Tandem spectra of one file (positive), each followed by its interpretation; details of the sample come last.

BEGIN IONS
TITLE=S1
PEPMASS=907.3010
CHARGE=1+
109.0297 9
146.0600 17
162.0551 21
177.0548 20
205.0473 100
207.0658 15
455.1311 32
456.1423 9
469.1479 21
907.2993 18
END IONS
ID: Fragment formulas: 455.1311 C22H24NaO9+, 205.0473 C9H10NaO4+, 177.0548 C10H9O3+. Tentative composition C44H52NaO19+. Confidence 0.51. Elutes at 209 s.

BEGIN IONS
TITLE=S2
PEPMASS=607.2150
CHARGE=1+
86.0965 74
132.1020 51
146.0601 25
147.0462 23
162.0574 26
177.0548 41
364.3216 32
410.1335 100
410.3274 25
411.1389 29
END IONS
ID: Low-mass fragments fit 86.0965 C5H12N+. Elutes at 209 s.

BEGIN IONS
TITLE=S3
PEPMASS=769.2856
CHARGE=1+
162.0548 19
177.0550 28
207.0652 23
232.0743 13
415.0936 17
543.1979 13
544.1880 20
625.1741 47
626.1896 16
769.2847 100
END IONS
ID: Not annotated. Elutes at 210 s.

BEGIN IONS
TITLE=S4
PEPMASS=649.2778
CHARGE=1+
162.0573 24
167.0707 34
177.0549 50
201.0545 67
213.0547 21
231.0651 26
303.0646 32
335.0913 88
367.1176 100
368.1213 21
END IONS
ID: Likely formula C35H40N2O10 ([M+H]+, ion C35H41N2O10+). Confidence 0.83. Elutes at 210 s.
Possible structures for C35H40N2O10 [M+H]+ (probability): COc1cc(C=CC(=O)NCCCCNC(=O)C=Cc2cc(OC)c3c(c2)C(CO)C(c2cc(OC)c(O)c(OC)c2)O3)ccc1O (in silico) 10% | something else 90%

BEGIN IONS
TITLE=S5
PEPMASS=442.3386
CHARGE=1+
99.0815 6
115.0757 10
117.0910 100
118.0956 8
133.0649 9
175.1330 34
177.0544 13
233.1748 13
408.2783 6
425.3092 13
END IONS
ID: [M+NH4]+ of C21H44O8, probably PPG (7), CC(O)COC(C)COC(C)COC(C)COC(C)COC(C)COC(C)CO. Class: Organooxygen compounds. Confidence 0.73. Elutes at 211 s.
Possible structures for C21H44O8 [M+NH4]+ (probability): PPG (7), CC(O)COC(C)COC(C)COC(C)COC(C)COC(C)COC(C)CO 73% | CC(O)COCC(C)OCC(C)OCC(C)OCC(C)OCC(C)OCC(C)O 4% | something else 23%

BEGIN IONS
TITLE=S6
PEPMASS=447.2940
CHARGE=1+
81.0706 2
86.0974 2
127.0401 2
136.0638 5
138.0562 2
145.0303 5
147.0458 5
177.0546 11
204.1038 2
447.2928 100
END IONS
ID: Low-mass fragments fit 81.0706 C6H9+. Elutes at 212 s.

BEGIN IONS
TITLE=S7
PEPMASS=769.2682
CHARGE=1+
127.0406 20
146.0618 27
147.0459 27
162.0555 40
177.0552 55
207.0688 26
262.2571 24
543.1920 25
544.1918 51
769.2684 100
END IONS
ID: Unknown. Elutes at 213 s.

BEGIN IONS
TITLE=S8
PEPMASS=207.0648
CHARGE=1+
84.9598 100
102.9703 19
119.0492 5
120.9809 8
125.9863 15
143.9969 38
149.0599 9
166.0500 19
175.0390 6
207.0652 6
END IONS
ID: Reads as calcium adduct ion (CaC5H15N2O4+). Confidence 0.87. Elutes at 213 s.

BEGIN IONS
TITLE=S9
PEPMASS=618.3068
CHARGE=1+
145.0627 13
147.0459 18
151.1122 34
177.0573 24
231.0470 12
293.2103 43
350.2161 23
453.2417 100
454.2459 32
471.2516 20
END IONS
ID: Tentative composition C28H48N3O10S+. Confidence 0.67. Elutes at 214 s.
Possible structures for C28H47N3O10S [M+H]+ (probability): CCCCCC(O)C(C=CC(=O)CCCCCCCC(=O)O)SCC(NC(=O)CCC(N)C(=O)O)C(=O)NCC(=O)O (in silico) 13% | something else 87%

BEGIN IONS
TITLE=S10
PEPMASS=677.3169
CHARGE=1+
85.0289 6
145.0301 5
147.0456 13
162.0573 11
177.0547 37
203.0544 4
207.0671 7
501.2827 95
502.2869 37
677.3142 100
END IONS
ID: Assigned ions: 203.0544 C8H11O6+, 177.0547 C10H9O3+, 85.0289 C4H5O2+. Tentative composition C33H50NaO13+. Confidence 0.73. Elutes at 215 s.

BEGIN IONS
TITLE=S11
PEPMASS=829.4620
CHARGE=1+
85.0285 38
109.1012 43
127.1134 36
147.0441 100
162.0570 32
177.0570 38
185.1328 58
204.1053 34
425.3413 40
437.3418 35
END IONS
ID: Low-mass fragments fit 109.1012 C8H13+, 85.0285 C4H5O2+. Elutes at 216 s.

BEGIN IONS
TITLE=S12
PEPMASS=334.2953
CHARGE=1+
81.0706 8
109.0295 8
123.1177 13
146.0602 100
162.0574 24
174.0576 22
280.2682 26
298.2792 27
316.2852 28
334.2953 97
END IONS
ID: Main product ions: 316.2852 C18H38NO3+, 123.1177 C9H15+, 81.0706 C6H9+. Tentative composition C18H40NO4+. Elutes at 216 s.

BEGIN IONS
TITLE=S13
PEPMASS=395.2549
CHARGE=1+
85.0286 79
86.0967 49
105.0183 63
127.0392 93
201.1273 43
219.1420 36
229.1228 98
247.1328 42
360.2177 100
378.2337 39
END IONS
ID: Tentative composition C21H35N2O5+. Confidence 0.82. Elutes at 217 s.

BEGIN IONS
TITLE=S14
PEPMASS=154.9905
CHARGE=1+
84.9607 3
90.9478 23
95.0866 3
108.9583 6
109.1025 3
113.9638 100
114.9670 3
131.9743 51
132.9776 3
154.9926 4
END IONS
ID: Likely inorganic or metal-containing ion. Confidence 0.80. Elutes at 217 s.

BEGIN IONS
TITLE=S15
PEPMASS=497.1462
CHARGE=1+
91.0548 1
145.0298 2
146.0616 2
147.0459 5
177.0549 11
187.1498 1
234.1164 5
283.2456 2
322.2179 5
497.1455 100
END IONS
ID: Low-mass fragments fit 91.0548 C7H7+. Elutes at 217 s.

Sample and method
Organism or sample type: Zea mays with Bacillus subtilis
Mass spectrometer: Q-Exactive
Preparation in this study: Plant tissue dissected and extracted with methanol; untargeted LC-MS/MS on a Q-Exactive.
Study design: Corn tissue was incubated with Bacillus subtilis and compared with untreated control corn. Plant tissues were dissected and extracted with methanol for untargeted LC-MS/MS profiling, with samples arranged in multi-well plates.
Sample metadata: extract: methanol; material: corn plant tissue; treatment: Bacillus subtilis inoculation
Title: Corn-Bacillus Interaction V
Keywords: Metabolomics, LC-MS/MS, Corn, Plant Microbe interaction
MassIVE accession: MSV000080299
